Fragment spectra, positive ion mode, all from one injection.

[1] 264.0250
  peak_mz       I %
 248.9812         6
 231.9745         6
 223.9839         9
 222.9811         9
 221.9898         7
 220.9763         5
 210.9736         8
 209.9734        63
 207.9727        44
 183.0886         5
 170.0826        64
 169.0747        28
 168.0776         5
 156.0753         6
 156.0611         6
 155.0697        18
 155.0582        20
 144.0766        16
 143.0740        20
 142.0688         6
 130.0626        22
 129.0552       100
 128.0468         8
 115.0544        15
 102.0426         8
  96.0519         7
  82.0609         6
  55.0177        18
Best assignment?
Low-mass fragments fit 55.0177 C3H3O+. Eluted at 1.6 min.

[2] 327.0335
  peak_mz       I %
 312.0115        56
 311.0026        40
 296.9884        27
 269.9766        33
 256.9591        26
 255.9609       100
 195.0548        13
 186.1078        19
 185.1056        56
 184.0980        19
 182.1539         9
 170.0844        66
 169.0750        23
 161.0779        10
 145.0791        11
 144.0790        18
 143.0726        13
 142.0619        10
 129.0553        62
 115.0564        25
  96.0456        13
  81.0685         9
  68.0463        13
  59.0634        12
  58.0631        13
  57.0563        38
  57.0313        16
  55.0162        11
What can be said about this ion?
Low-mass fragments fit 96.0456 C5H6NO+. Eluted at 1.6 min.

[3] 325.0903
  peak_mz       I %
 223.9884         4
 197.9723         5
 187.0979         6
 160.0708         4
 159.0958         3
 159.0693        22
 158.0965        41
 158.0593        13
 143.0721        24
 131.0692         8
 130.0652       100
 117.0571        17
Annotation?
Low-mass fragments fit 130.0652 C9H8N+. Possible markers: 130.0652 (indole methylene). Eluted at 1.9 min.

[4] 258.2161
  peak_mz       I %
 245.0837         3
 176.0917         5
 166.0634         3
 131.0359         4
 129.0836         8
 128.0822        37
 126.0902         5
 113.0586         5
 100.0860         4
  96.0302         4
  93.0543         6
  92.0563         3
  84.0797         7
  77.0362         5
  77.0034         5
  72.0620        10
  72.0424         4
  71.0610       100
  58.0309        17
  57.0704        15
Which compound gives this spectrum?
Ranked ion formulas (unconfirmed): C13H28N3O2+ 0.15. Low-mass fragments fit 84.0797 C5H10N+, 71.0610 C3H7N2+, 57.0704 C4H9+. Eluted at 1.9 min.

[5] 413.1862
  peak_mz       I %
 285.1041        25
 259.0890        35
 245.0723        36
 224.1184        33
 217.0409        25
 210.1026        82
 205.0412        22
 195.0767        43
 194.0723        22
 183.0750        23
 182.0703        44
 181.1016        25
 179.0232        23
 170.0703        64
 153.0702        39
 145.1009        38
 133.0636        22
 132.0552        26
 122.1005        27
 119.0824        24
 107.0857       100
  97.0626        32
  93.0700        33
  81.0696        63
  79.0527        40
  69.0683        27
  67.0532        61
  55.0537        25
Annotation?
Low-mass fragments fit 145.1009 C11H13+, 107.0857 C8H11+, 93.0700 C7H9+, 69.0683 C5H9+, 55.0537 C4H7+. Eluted at 2.3 min.

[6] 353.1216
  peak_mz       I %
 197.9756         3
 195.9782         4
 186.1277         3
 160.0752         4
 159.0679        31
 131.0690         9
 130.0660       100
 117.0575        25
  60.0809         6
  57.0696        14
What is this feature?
Low-mass fragments fit 130.0660 C9H8N+, 60.0809 C3H10N+, 57.0696 C4H9+. Possible markers: 130.0660 (indole methylene). Eluted at 2.3 min.

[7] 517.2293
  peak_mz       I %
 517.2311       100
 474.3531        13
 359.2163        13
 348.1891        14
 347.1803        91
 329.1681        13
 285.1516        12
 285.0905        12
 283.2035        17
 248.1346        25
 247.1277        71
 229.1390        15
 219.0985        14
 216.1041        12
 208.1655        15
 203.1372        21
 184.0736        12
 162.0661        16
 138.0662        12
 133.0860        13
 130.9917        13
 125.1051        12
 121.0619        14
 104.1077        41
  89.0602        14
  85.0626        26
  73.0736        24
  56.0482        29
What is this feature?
Low-mass fragments fit 104.1077 C5H14NO+, 89.0602 C4H9O2+, 56.0482 C3H6N+. Possible markers: 104.1077 (choline). Eluted at 2.7 min.

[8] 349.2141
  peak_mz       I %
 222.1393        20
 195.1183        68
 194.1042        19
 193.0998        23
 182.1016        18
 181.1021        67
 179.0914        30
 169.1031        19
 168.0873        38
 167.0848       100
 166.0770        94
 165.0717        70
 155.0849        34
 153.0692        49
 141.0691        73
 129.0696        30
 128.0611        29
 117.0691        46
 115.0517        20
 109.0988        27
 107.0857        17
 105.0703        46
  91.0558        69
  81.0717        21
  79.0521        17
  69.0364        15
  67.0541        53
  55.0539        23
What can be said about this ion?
Low-mass fragments fit 129.0696 C10H9+, 107.0857 C8H11+, 105.0703 C8H9+, 67.0541 C5H7+, 55.0539 C4H7+. Eluted at 2.9 min.

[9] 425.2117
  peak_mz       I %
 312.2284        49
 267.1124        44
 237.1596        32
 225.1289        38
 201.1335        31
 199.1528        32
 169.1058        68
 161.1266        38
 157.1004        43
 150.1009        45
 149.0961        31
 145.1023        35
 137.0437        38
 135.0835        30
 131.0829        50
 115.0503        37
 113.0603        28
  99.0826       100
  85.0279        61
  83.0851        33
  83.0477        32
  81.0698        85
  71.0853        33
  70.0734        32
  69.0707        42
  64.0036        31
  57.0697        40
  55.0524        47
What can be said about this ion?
Low-mass fragments fit 83.0851 C6H11+, 81.0698 C6H9+, 71.0853 C5H11+, 69.0707 C5H9+, 57.0697 C4H9+. Eluted at 3.8 min.

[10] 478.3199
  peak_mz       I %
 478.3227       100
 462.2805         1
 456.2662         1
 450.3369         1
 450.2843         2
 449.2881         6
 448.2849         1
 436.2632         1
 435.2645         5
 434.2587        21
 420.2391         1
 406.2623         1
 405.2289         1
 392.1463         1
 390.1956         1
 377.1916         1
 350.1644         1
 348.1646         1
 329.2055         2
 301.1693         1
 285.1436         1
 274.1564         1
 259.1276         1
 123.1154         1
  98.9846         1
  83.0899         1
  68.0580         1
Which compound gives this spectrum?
Likely formula C33H39N3 ([M+H]+, ion C33H40N3+). Class: Benzene and substituted derivatives. (p = 0.82). Eluted at 4.0 min.
Structure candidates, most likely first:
- CCN=C1C=CC(=C(c2ccc(N(CC)CC)cc2)c2ccc(N(CC)CC)cc2)c2ccccc21 as [M+H]+, p=53%
- cascade blue, CCNc1cc(C(=C2C=CC(=[N+](CC)CC)C=C2)c2ccc(N(CC)CC)cc2)cc2ccccc12 as [M]+, p=8%
- CCN=C1C=C(c2ccc(N(CC)CC)cc2)C(=Cc2ccc(N(CC)CC)cc2)c2ccccc21 as [M+H]+, p=6%
- other, p=33%

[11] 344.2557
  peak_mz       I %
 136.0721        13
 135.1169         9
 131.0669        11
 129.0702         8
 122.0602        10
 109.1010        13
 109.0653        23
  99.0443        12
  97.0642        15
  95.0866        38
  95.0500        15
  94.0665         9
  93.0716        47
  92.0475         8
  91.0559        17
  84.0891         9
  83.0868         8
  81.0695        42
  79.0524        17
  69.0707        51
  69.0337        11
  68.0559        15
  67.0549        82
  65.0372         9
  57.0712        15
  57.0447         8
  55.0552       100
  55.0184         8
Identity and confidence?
Likely formula C22H33NO2 ([M+H]+, ion C22H34NO2+). (p = 0.85). Eluted at 4.1 min.

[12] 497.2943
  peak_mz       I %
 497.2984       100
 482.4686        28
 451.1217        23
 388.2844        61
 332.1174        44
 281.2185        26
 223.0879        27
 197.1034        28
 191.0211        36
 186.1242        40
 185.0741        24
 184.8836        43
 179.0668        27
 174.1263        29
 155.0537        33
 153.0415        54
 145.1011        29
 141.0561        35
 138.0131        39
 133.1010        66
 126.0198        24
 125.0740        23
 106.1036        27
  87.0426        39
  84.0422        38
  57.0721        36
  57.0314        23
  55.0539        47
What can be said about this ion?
Low-mass fragments fit 145.1011 C11H13+, 133.1010 C10H13+, 87.0426 C4H7O2+, 55.0539 C4H7+. Eluted at 4.1 min.

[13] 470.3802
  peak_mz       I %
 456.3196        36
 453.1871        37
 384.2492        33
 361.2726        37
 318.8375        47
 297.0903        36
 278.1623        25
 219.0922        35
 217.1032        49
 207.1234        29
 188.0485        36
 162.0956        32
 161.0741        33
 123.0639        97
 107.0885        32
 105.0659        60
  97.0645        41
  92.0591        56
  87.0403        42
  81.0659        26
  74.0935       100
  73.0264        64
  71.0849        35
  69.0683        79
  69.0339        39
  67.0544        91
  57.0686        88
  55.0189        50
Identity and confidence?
Low-mass fragments fit 71.0849 C5H11+, 69.0683 C5H9+, 67.0544 C5H7+, 57.0686 C4H9+, 55.0189 C3H3O+. Eluted at 4.2 min.

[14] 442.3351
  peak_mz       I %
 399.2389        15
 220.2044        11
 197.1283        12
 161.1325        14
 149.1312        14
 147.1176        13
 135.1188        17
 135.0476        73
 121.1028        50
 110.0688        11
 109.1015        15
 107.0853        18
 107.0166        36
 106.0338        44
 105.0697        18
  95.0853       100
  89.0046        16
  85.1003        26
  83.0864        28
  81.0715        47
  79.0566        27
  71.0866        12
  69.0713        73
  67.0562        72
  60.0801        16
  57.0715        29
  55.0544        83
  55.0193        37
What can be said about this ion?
Low-mass fragments fit 109.1015 C8H13+, 107.0853 C8H11+, 105.0697 C8H9+, 85.1003 C6H13+, 83.0864 C6H11+, 69.0713 C5H9+, 60.0801 C3H10N+, 55.0544 C4H7+. Eluted at 4.4 min.

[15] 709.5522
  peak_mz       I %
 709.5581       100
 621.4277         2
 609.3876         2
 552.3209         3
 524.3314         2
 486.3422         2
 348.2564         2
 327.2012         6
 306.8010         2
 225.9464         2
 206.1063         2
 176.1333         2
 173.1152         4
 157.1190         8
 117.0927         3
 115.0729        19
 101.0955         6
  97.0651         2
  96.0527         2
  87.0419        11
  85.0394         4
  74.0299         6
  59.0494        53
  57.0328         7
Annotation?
Low-mass fragments fit 85.0394 C3H5N2O+, 59.0494 C3H7O+, 57.0328 C3H5O+. Eluted at 5.2 min.

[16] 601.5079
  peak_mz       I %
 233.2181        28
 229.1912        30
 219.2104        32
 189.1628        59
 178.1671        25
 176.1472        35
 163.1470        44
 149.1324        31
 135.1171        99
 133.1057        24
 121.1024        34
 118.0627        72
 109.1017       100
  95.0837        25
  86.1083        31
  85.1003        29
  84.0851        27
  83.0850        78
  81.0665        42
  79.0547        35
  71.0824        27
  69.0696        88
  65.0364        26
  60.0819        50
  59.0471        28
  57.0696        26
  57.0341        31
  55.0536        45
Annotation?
Low-mass fragments fit 135.1171 C10H15+, 121.1024 C9H13+, 109.1017 C8H13+, 83.0850 C6H11+, 79.0547 C6H7+, 69.0696 C5H9+, 60.0819 C3H10N+, 55.0536 C4H7+. Eluted at 5.5 min.

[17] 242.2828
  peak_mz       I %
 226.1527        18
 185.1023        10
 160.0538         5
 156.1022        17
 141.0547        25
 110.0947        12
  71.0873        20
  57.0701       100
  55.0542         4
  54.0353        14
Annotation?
Composition C16H36N+; not identified further. Eluted at 5.5 min.

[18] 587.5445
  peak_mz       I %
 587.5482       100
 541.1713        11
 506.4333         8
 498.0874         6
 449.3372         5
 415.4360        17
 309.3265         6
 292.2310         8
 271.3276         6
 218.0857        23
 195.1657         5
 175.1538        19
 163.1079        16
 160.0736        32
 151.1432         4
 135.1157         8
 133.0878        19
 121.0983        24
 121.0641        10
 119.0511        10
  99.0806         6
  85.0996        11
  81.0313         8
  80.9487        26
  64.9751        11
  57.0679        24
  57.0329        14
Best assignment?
Low-mass fragments fit 85.0996 C6H13+, 57.0329 C3H5O+. Eluted at 5.6 min.

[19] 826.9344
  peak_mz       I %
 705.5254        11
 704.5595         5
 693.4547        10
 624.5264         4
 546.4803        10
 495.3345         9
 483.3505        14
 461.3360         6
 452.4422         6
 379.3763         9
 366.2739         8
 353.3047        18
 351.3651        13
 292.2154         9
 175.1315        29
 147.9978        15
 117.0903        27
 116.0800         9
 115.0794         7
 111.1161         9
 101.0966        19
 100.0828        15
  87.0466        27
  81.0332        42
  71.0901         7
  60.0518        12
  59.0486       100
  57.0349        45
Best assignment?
Low-mass fragments fit 111.1161 C8H15+, 59.0486 C3H7O+, 57.0349 C3H5O+. Eluted at 5.8 min.

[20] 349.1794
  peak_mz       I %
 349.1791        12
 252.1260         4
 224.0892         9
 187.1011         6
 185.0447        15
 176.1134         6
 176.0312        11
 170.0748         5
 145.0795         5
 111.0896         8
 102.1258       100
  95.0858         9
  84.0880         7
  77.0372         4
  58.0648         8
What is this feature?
Low-mass fragments fit 95.0858 C7H11+, 58.0648 C3H8N+. Eluted at 6.0 min.

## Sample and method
Species named by the depositors: Marine sponges, algae and tunicates
Study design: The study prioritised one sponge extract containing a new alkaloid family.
Extract: n-BuOH partition of EtOH extract
Method: UPLC-QTOF MS/MS, Agilent 6545
Material: marine sponge n-BuOH extract
Study: Marine Specimens Lab
